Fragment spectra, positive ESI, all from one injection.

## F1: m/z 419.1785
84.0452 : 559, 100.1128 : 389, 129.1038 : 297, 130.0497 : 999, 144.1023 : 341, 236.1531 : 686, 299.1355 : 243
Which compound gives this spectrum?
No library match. No confident formula. Fragments with one fitting formula: 144.1023 C7H14NO2+, 130.0497 C5H8NO3+. Elutes at 4.5 min.

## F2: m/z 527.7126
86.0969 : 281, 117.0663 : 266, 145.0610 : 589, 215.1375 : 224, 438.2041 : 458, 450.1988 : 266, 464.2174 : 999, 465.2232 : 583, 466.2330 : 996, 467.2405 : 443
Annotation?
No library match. No confident formula. Fragments with one fitting formula: 145.0610 C5H9N2O3+, 117.0663 C4H9N2O2+, 86.0969 C5H12N+. Possible markers: 86.0969 (leucine or isoleucine immonium). Elutes at 4.2 min.

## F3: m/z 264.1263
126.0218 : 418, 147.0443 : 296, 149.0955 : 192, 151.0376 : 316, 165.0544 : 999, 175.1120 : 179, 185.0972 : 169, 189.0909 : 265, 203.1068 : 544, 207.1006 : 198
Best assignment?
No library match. No confident formula. Elutes at 4.6 min.

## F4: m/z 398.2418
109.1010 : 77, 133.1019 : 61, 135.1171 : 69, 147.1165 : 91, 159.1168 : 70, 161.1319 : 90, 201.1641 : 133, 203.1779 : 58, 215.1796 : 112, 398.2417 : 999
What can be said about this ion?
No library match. No confident formula. Fragments with one fitting formula: 159.1168 C12H15+, 147.1165 C11H15+, 109.1010 C8H13+. Elutes at 6.1 min.

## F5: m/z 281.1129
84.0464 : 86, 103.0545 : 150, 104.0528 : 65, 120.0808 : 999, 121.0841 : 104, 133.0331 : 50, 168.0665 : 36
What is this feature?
Main product ions: 120.0808 C8H10N+, 103.0545 C8H7+. C13H17N2O5+; most likely C13H16N2O5 as [M+H]+. No structure assigned. Class: Carboxylic acids and derivatives. Elutes at 1.9 min.
Candidates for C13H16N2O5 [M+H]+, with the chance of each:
- H-phe-asp-oh, NC(Cc1ccccc1)C(=O)NC(CC(=O)O)C(=O)O 0.46
- other 0.54

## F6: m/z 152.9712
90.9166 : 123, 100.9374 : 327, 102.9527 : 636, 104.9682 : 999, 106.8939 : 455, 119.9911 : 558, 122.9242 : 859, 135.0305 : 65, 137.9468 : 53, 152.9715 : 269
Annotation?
Likely inorganic or metal-containing ion. Elutes at 1.3 min.

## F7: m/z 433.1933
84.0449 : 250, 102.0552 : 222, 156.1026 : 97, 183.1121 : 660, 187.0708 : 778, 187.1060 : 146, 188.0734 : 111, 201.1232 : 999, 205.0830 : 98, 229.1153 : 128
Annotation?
Fragments: 201.1232 C9H17N2O3+, 187.0708 C7H11N2O4+, 183.1121 C9H15N2O2+, 156.1026 C8H14NO2+, 102.0552 C4H8NO2+, 84.0449 C4H6NO+. Best ion formula, uncertain: C17H29N4O9+. Elutes at 1.4 min.

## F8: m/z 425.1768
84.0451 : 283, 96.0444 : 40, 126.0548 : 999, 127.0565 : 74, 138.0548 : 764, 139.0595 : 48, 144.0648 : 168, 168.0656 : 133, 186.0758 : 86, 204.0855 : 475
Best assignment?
Assigned ions: 138.0548 C7H8NO2+, 126.0548 C6H8NO2+. Tentatively NAGOS-2, CC(=O)NC1C(O)OC(CO)C(OC2OC(CO)C(O)C(O)C2NC(C)=O)C1O or a related isomer (C16H28N2O11, [M+H]+). Class: Organooxygen compounds. Elutes at 0.8 min.
Candidates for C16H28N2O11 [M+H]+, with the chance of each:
- NAGOS-2, CC(=O)NC1C(O)OC(CO)C(OC2OC(CO)C(O)C(O)C2NC(C)=O)C1O 0.35
- GlcpNAc-(1->3)-GalpNAc, CC(=O)NC1C(OC2C(O)C(CO)OC(O)C2NC(C)=O)OC(CO)C(O)C1O 0.20
- CC(=O)NC1C(O)OC(COC2OC(CO)C(O)C(O)C2NC(C)=O)C(O)C1O 0.05
- alpha-GalpNAc-(1->3)-GalfNAc, CC(=O)NC1C(OC2C(NC(C)=O)C(O)OC2C(O)CO)OC(CO)C(O)C1O 0.04
- other 0.36

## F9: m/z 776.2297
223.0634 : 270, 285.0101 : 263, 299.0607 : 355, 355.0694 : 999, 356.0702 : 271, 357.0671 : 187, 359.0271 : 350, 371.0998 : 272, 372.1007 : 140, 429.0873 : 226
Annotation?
Likely siloxane background ion. Elutes at 10.3 min.

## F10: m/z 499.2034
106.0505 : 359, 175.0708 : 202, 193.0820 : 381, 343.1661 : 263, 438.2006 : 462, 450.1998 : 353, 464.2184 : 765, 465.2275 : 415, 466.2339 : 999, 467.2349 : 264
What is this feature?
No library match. No confident formula. Elutes at 4.2 min.

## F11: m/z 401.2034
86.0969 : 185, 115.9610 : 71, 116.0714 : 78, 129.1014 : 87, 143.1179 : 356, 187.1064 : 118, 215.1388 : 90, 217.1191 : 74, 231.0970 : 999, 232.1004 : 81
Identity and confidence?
Fragment formulas: 231.0970 C9H15N2O5+, 143.1179 C7H15N2O+, 86.0969 C5H12N+. Best ion formula, uncertain: C17H29N4O7+. Elutes at 3.5 min.
Candidates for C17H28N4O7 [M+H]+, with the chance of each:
- Ala-Val-Asp-Pro, CC(N)C(=O)NC(C(=O)NC(CC(=O)O)C(=O)N1CCCC1C(=O)O)C(C)C 0.08
- CCC(C)C(NC(=O)CN)C(=O)N1CCCC1C(=O)NC(CC(=O)O)C(=O)O (in silico) 0.04
- other 0.88

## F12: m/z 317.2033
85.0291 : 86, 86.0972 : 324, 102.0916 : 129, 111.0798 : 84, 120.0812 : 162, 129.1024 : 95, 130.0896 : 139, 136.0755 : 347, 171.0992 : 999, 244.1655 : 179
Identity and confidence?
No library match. No confident formula. Fragments with one fitting formula: 120.0812 C8H10N+, 102.0916 C5H12NO+. Possible markers: 120.0812 (phenylalanine immonium). Elutes at 3.7 min.

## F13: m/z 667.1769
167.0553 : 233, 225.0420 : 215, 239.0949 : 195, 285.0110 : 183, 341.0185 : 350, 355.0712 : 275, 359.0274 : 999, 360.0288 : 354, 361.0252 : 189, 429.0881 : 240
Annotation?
Likely siloxane background ion. Elutes at 9.8 min.

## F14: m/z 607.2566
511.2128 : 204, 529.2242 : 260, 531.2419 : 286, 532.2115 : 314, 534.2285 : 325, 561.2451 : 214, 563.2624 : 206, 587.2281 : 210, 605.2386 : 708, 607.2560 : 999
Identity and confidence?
Assigned ions: 534.2285 C34H32NO5+, 532.2115 C34H30NO5+, 529.2242 C33H29N4O3+. C35H35N4O6+; most likely C35H34N4O6 as [M+H]+. No structure assigned. Elutes at 7.8 min.

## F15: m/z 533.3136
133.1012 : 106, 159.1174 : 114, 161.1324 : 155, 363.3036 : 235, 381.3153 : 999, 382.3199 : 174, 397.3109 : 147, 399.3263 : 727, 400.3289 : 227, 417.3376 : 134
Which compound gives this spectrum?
Best ion formula, uncertain: C27H49O8S+. This scan alone may not settle the call. Elutes at 5.1 min.

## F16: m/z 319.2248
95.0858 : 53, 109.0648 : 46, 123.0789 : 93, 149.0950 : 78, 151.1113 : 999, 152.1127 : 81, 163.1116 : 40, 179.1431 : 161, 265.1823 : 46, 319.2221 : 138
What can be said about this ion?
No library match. No confident formula. Fragments with one fitting formula: 151.1113 C10H15O+, 95.0858 C7H11+. Elutes at 6.8 min.

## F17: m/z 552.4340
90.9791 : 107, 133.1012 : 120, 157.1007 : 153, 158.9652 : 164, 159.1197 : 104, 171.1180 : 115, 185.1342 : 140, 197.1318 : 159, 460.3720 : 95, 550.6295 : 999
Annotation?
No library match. No confident formula. Fragments with one fitting formula: 157.1007 C12H13+, 133.1012 C10H13+. Elutes at 11.3 min.

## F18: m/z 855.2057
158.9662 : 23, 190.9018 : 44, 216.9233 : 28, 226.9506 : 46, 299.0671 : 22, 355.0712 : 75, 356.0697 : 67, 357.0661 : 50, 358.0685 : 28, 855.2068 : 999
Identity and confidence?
Likely siloxane background ion. Elutes at 10.8 min.

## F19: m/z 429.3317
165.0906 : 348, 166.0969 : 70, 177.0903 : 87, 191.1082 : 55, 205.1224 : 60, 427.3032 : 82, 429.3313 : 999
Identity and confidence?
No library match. Candidate ion formulas, none certain: C23H45N2O5+, score 0.08. Elutes at 10.2 min.

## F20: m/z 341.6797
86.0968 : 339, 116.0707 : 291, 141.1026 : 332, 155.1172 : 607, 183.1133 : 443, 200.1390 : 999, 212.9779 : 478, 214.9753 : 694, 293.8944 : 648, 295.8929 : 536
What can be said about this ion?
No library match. No confident formula. Fragments with one fitting formula: 141.1026 C7H13N2O+, 116.0707 C5H10NO2+, 86.0968 C5H12N+. Possible markers: 86.0968 (leucine or isoleucine immonium). Elutes at 3.5 min.

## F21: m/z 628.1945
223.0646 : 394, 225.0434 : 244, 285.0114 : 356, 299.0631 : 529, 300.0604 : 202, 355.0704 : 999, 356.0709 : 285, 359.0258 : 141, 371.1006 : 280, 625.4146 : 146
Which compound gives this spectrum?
Likely siloxane background ion. Elutes at 9.3 min.

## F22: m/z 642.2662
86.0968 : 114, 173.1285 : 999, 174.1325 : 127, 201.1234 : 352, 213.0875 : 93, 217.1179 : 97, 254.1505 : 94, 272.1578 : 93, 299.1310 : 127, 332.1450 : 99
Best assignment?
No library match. No confident formula. Fragments with one fitting formula: 173.1285 C8H17N2O2+, 86.0968 C5H12N+. Elutes at 3.6 min.

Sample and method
Species: Kyphosus hawaiiensis
Instrument: maXis
Preparation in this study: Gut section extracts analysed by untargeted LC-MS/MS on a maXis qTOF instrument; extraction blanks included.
Treatment: mixed Sargassum and Gracilaria diet
Setting: farmed
Material: gut (foregut or midgut)
Data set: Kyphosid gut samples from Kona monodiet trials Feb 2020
Tags: fish, seaweed, digestion, metabolomics
